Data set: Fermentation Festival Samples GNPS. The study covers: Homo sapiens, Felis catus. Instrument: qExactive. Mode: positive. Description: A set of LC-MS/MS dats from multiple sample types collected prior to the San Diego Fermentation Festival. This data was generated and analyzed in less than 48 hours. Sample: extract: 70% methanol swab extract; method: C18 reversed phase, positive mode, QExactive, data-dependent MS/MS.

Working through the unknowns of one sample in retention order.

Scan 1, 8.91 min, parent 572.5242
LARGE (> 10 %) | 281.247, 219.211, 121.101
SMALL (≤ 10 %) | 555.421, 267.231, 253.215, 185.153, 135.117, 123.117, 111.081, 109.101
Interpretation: Small ions: 135.117 C10H15+, 109.101 C8H13+. Formula: undetermined. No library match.

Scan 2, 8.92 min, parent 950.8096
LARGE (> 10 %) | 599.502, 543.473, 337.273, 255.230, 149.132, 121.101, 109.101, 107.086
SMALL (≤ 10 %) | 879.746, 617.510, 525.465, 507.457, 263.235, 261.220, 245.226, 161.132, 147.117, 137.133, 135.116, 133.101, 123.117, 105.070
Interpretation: Small ions: 161.132 C12H17+, 149.132 C11H17+, 147.117 C11H15+, 137.133 C10H17+, 135.116 C10H15+, 133.101 C10H13+, 123.117 C9H15+, 109.101 C8H13+, 107.086 C8H11+, 105.070 C8H9+. Formula: undetermined. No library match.

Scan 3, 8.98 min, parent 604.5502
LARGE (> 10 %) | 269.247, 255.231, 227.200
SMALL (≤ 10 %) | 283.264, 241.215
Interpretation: Formula: undetermined. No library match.

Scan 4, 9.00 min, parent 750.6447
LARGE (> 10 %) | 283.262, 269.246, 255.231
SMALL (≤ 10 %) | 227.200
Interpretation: Formula: undetermined. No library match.

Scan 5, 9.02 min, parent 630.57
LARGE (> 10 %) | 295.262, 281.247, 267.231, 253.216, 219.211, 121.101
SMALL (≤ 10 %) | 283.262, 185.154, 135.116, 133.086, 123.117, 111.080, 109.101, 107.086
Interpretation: Small ions: 135.116 C10H15+, 109.101 C8H13+. Formula: undetermined. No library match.

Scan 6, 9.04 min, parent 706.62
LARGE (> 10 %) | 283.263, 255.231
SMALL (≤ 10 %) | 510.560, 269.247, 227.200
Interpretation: Formula: undetermined. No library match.

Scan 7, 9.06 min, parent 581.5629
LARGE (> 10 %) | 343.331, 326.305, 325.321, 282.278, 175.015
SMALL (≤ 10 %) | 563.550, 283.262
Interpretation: Formula: undetermined. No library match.

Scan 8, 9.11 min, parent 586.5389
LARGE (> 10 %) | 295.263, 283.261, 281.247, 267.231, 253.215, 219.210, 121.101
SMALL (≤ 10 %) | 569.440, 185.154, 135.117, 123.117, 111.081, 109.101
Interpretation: Small ions: 135.117 C10H15+, 123.117 C9H15+, 111.081 C7H11O+. Formula: undetermined. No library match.

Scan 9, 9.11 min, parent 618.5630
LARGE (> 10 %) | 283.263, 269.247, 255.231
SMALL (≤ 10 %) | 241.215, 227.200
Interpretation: Formula: undetermined. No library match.

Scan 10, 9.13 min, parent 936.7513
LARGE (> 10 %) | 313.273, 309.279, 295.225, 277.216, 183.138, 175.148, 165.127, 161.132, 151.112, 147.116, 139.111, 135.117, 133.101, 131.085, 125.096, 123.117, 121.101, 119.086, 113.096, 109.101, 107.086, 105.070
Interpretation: Small ions: 161.132 C12H17+, 151.112 C10H15O+, 147.116 C11H15+, 139.111 C9H15O+, 135.117 C10H15+, 133.101 C10H13+, 131.085 C10H11+, 123.117 C9H15+, 119.086 C9H11+, 113.096 C7H13O+, 109.101 C8H13+, 107.086 C8H11+, 105.070 C8H9+. Formula: undetermined. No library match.

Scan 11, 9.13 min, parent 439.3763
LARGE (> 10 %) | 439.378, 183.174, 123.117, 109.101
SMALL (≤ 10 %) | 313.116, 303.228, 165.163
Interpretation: Small ions: 123.117 C9H15+, 109.101 C8H13+. Formula: undetermined. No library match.

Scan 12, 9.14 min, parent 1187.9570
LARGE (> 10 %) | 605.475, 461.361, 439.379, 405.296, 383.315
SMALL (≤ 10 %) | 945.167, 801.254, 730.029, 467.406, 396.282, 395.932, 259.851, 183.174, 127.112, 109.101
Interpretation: Small ions: 127.112 C8H15O+, 109.101 C8H13+. Formula: undetermined. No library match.

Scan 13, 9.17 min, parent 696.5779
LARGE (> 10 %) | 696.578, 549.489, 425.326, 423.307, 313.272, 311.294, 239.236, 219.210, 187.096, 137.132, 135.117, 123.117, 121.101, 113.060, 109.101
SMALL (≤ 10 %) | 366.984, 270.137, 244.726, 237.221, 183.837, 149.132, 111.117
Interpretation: Small ions: 149.132 C11H17+, 137.132 C10H17+, 135.117 C10H15+, 123.117 C9H15+, 113.060 C6H9O2+, 111.117 C8H15+, 109.101 C8H13+. Formula: undetermined. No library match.

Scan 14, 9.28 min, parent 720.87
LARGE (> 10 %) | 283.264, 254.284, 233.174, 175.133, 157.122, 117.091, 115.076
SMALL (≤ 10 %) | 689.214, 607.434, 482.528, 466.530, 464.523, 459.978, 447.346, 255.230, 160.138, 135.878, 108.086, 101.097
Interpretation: Small ions: 157.122 C9H17O2+, 117.091 C6H13O2+, 115.076 C6H11O2+, 101.097 C6H13O+. Formula: undetermined. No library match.

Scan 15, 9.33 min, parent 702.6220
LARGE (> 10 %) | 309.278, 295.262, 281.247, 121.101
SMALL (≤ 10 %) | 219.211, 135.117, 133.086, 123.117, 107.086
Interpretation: Formula: undetermined. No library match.

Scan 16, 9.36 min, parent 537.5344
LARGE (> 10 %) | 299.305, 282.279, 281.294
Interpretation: Formula: undetermined. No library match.

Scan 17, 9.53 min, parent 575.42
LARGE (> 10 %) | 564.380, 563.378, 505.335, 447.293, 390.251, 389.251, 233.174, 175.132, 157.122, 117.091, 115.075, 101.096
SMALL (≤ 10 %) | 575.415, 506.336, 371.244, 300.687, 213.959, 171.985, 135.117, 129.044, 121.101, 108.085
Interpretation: Small ions: 157.122 C9H17O2+, 135.117 C10H15+, 117.091 C6H13O2+, 115.075 C6H11O2+, 101.096 C6H13O+. Formula: undetermined. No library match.

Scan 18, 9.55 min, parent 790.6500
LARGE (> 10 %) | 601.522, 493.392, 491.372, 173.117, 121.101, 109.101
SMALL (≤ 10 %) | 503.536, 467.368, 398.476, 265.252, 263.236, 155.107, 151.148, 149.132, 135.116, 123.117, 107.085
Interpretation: Small ions: 151.148 C11H19+, 149.132 C11H17+, 135.116 C10H15+, 123.117 C9H15+, 109.101 C8H13+, 107.085 C8H11+. Formula: undetermined. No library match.

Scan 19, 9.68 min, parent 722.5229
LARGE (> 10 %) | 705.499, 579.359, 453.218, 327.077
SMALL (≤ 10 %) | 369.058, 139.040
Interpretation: Formula: undetermined. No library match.

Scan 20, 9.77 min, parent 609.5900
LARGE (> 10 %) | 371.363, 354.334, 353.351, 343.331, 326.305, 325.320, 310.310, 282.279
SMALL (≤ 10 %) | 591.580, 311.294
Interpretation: Formula: undetermined. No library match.

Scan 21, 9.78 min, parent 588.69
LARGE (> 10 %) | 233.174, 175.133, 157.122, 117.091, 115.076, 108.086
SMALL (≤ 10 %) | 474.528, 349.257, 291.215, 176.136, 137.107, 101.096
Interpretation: Small ions: 157.122 C9H17O2+, 117.091 C6H13O2+, 115.076 C6H11O2+, 101.096 C6H13O+. Formula: undetermined. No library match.

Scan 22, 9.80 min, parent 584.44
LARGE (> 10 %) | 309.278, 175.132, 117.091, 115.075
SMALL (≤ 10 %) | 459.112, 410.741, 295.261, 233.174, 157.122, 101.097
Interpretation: Small ions: 157.122 C9H17O2+, 117.091 C6H13O2+, 115.075 C6H11O2+, 101.097 C6H13O+. Formula: undetermined. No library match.
